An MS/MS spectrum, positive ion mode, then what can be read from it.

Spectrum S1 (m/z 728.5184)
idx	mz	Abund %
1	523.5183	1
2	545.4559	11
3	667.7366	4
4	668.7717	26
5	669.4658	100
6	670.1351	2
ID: Composition C38H76NNaO8P+; not identified further. This scan alone may not settle the call. It comes off at 1095 s.

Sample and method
Source: Homo sapiens
Instrument: LTQ Velos ETD
Clinical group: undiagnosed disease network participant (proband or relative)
Material: blood plasma
Method: LC-MS/MS lipidomics, positive mode
Dataset: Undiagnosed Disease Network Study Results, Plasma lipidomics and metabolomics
